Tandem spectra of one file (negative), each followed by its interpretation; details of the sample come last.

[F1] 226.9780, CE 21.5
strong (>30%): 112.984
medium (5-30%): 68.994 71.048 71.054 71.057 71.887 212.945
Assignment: Reads as inorganic or metal-containing ion. This scan alone may not settle the call. Confidence 0.78. Eluted at 9.7 min.

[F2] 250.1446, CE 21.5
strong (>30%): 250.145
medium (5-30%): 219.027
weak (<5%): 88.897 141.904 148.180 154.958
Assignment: Reads as inorganic or metal-containing ion. This scan alone may not settle the call. Confidence 0.78. Eluted at 9.7 min.

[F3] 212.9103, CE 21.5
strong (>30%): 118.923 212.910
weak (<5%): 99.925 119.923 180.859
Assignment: Reads as inorganic or metal-containing ion. Confidence 0.80. Eluted at 9.7 min.

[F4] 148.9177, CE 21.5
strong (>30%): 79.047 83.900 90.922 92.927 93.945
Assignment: Reads as inorganic or metal-containing ion. Confidence 0.65. Eluted at 9.7 min.

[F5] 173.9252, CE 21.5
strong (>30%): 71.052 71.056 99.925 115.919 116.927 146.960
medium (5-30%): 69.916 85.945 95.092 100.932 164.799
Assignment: Reads as inorganic or metal-containing ion. Confidence 0.80. Eluted at 9.7 min.

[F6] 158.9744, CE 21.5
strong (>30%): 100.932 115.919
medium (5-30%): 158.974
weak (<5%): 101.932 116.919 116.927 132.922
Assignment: Reads as inorganic or metal-containing ion. Confidence 0.80. Eluted at 9.7 min.

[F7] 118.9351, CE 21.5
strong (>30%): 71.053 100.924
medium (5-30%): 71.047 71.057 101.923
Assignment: Reads as inorganic or metal-containing ion. Confidence 0.80. The spectrum may be mixed. Eluted at 9.7 min.

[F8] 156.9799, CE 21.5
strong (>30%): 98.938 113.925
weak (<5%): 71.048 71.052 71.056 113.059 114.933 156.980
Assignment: Reads as inorganic or metal-containing ion. Confidence 0.80. Eluted at 9.7 min.

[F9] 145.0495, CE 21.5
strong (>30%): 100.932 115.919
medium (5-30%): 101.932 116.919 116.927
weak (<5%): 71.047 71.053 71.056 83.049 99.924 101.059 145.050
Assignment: Reads as inorganic or metal-containing ion. Confidence 0.80. The spectrum may be mixed. Eluted at 9.7 min.

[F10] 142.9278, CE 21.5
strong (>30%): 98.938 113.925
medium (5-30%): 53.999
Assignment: Reads as inorganic or metal-containing ion. This scan alone may not settle the call. Confidence 0.78. Eluted at 9.7 min.

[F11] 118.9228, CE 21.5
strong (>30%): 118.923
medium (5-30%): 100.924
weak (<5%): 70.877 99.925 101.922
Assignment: Reads as inorganic or metal-containing ion. Confidence 0.80. The spectrum may be mixed. Eluted at 9.8 min.

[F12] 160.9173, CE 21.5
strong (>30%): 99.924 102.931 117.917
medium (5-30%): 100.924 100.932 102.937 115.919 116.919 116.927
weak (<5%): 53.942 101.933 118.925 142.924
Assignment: Reads as inorganic or metal-containing ion. Confidence 0.80. The spectrum may be mixed. Eluted at 9.8 min.

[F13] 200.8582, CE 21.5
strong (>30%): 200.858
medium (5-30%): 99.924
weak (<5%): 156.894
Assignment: Reads as inorganic or metal-containing ion. This scan alone may not settle the call. Confidence 0.78. Eluted at 9.8 min.

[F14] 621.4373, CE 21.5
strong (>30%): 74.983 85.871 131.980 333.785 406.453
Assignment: Best ion formula, uncertain: C36H61O8-. Some main peaks are unassigned, so the spectrum may be mixed. Eluted at 9.8 min.

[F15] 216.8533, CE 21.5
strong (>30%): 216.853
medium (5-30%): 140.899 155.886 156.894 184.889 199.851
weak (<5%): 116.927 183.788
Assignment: Reads as inorganic or metal-containing ion. Confidence 0.80. Eluted at 9.8 min.

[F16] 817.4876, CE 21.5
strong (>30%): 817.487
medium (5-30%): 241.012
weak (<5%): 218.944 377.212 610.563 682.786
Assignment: Probably PI 33:3, C42H75O13P, as [M-H]-. Eluted at 9.8 min.

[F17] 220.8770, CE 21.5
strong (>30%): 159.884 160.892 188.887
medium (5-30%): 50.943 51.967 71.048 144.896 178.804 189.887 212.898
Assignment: Reads as inorganic or metal-containing ion. Confidence 0.80. Eluted at 9.8 min.

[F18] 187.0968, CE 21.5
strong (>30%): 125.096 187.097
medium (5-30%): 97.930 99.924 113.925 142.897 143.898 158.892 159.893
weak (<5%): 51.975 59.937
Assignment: Reads as inorganic or metal-containing ion. This scan alone may not settle the call. Confidence 0.78. Eluted at 9.8 min.

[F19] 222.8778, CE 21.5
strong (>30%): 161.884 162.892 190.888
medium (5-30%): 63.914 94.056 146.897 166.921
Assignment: Reads as inorganic or metal-containing ion. Confidence 0.80. Eluted at 9.8 min.

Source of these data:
Species: Solanum lycopersicum
MS platform: Thermo Q Exactive Plus Orbitrap
Material: roots
Strain: Moneymaker
Treatment: control (no waterlogging)
Extract: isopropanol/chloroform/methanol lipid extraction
Method: C30 reversed phase, negative mode
This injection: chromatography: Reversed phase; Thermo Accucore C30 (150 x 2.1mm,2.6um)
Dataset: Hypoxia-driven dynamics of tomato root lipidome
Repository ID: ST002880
